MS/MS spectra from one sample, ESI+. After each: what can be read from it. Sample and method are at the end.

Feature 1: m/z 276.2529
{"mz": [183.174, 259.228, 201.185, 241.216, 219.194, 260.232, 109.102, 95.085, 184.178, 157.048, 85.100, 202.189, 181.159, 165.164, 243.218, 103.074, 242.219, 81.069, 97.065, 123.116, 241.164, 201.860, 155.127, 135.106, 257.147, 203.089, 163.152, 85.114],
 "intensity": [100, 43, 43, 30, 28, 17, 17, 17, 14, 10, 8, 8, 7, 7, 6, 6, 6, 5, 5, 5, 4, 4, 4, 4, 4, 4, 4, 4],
 "ion": ["C12H23O+", "C15H31O3+", "C12H25O2+", "C15H29O2+", "C12H27O3+", "", "C8H13+", "C7H11+", "", "", "C6H13+", "", "C12H21O+", "C12H21+", "", "", "", "C6H9+", "C6H9O+", "C9H15+", "", "", "", "", "", "", "", ""]}
-> Best ion formula, uncertain: C15H34NO3+. (p = 0.81). Elutes at 411 s.
Chance of each structure for C15H30O3 [M+NH4]+: 2-hydroxypropyl dodecanoate, CCCCCCCCCCCC(=O)OCC(C)O (20%); none of these (80%)

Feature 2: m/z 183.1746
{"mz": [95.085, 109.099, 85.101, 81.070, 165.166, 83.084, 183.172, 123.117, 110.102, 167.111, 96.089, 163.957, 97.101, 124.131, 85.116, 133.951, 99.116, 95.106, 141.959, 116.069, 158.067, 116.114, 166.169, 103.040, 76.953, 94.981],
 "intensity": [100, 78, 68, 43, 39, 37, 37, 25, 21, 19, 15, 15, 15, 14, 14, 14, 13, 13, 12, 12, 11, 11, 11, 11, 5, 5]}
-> Ion formula C12H23O+; adduct and structure open. This scan alone may not settle the call. Elutes at 412 s.

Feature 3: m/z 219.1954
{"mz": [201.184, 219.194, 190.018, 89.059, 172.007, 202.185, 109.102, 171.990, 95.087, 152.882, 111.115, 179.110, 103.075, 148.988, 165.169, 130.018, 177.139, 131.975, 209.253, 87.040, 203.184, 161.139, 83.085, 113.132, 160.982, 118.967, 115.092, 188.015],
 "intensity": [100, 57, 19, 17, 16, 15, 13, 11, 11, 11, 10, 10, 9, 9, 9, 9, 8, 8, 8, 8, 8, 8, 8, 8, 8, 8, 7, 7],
 "ion": ["C12H25O2+", "precursor", "", "", "", "", "C8H13+", "", "C7H11+", "", "", "", "C5H11O2+", "", "", "", "", "", "", "", "", "", "C6H11+", "C8H17+", "", "", "", ""]}
-> Best ion formula, uncertain: C12H27O3+. (p = 0.85). Elutes at 413 s.

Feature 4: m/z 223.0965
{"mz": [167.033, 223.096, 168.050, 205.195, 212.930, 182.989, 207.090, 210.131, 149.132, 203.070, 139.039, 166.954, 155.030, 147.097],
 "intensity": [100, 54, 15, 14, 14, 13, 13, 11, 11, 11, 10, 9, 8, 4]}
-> Best ion formula, uncertain: C12H15O4+. Elutes at 419 s.

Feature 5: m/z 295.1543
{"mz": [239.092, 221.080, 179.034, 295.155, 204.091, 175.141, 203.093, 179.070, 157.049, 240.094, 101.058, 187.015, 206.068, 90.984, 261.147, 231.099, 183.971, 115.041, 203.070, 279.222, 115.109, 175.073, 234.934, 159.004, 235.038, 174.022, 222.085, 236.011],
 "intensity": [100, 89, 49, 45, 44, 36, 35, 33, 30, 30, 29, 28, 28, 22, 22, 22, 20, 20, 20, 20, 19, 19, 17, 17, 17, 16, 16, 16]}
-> Neutral losses: C4H8 to 239.092, C3H9NO2 to 204.091. Elutes at 420 s.

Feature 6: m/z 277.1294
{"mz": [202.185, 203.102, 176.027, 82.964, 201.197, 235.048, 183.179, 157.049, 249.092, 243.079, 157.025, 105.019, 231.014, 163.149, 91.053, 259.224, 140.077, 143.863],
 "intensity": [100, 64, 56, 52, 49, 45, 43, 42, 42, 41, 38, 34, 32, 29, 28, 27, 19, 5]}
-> Best ion formula, uncertain: C12H21O7+. Some main peaks are unassigned, so the spectrum may be mixed. Elutes at 425 s.

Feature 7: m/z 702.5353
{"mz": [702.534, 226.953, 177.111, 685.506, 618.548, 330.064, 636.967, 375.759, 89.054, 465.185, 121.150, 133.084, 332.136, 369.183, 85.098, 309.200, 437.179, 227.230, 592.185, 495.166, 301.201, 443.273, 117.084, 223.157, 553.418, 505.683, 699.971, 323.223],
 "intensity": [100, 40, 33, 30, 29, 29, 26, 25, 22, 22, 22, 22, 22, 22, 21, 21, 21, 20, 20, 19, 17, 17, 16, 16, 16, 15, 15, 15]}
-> Best ion formula, uncertain: C35H76NO12+. The call may need more than this one scan. Elutes at 430 s.

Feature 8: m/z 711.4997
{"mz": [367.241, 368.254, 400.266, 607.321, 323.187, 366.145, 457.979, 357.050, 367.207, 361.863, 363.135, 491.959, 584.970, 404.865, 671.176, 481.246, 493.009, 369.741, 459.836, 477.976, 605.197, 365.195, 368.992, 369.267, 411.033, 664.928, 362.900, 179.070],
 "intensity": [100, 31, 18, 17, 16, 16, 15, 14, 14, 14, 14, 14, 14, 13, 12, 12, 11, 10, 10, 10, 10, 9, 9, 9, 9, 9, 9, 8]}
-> Best ion formula, uncertain: C38H72NaO10+. Another ion of the same compound would help confirm this. Elutes at 437 s.

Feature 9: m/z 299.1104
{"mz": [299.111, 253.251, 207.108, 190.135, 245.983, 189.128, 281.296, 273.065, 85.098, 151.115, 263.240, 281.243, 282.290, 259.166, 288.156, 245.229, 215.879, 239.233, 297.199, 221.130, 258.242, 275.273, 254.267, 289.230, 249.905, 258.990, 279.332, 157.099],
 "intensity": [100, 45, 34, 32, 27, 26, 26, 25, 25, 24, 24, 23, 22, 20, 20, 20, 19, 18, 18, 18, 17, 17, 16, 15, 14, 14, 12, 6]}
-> Best ion formula, uncertain: C12H20NaO7+. The call may need more than this one scan. Some main peaks are unassigned, so the spectrum may be mixed. Elutes at 442 s.

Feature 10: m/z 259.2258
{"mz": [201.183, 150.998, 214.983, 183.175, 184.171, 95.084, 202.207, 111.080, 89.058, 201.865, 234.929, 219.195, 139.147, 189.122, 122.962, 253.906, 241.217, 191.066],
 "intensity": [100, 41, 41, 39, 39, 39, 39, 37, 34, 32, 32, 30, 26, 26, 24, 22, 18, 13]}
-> Low-mass fragments fit 139.147 C10H19+, 89.058 C4H9O2+. Often a marker: 89.058 (polyethylene glycol unit); isomers are possible. Elutes at 445 s.

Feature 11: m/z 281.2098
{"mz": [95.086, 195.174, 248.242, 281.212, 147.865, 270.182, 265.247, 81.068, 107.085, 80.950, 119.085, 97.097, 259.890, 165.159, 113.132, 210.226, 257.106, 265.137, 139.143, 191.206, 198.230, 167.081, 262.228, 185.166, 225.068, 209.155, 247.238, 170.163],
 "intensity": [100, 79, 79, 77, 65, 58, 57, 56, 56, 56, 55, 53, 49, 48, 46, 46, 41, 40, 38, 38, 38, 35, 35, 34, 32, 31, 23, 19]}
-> Low-mass fragments fit 113.132 C8H17+, 95.086 C7H11+. Elutes at 448 s.

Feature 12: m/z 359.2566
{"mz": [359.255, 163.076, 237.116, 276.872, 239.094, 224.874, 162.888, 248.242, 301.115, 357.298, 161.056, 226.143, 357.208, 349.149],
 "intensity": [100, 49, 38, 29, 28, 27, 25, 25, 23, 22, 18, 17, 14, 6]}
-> Best ion formula, uncertain: C21H36NaO3+. Another ion of the same compound would help confirm this. Elutes at 451 s.

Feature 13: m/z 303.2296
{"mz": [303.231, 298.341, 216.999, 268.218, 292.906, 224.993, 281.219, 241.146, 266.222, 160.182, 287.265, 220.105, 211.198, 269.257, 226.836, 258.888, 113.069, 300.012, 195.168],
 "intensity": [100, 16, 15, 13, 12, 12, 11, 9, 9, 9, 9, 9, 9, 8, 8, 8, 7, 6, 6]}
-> Ion formula C18H32NaO2+; adduct and structure open. Another ion of the same compound would help confirm this. Elutes at 455 s.

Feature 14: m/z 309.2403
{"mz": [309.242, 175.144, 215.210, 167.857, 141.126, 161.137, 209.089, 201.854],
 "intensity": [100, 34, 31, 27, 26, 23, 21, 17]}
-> Ion formula C17H34NaO3+; adduct and structure open. Another ion of the same compound would help confirm this. Elutes at 456 s.

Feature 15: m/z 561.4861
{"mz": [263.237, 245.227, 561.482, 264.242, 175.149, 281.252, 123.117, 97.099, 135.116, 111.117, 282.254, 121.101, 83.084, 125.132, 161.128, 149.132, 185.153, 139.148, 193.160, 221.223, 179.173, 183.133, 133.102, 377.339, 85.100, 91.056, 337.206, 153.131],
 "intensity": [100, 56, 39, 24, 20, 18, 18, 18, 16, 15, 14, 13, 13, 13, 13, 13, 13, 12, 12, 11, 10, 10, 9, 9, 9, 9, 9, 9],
 "ion": ["C18H31O+", "C18H29+", "precursor", "", "C13H19+", "", "C9H15+", "", "C10H15+", "C8H15+", "", "C9H13+", "C6H11+", "C9H17+", "", "C11H17+", "C11H21O2+", "C10H19+", "C13H21O+", "", "", "", "C10H13+", "C25H45O2+", "C6H13+", "", "", ""]}
-> Best ion formula, uncertain: C36H65O4+. (p = 0.81). Elutes at 456 s.

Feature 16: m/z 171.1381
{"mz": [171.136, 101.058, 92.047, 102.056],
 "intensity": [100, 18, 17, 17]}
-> Likely formula C10H18O2 ([M+H]+, ion C10H19O2+). Elutes at 461 s.

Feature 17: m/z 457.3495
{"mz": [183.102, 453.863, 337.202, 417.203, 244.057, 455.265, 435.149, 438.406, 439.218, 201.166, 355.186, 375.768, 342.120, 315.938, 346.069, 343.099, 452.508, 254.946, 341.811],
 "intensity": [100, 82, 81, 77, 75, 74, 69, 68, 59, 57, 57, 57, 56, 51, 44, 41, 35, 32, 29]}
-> Best ion formula, uncertain: C24H50NaO6+. Another ion of the same compound would help confirm this. Some main peaks are unassigned, so the spectrum may be mixed. Elutes at 462 s.

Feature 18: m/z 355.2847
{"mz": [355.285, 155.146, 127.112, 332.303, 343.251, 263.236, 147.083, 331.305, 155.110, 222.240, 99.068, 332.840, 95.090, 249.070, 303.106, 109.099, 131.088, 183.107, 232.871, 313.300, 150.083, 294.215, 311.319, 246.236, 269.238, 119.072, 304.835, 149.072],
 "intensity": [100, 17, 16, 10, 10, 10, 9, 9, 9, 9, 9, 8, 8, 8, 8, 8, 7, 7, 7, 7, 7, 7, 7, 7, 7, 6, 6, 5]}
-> Best ion formula, uncertain: C21H39O4+. May be an in-source fragment. Elutes at 472 s.

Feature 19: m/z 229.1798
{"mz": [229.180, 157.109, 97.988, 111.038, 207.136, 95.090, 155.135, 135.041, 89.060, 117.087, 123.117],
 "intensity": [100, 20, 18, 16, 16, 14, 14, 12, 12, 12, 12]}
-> Ion formula C13H25O3+; adduct and structure open. This scan alone may not settle the call. Elutes at 472 s.

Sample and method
Source given for the study: Homo sapiens
Acquired on: maXis
Study design: Personal beauty products brought in by volunteers were analysed by LC-MS/MS to catalogue ingredients that later appear on skin. The products were sampled before the study (T0) and when volunteers returned to their normal routine (weeks 7-9). Each run is one product from one volunteer.
Method: UPLC-Q-TOF maXis positive mode
Material: personal beauty product
Data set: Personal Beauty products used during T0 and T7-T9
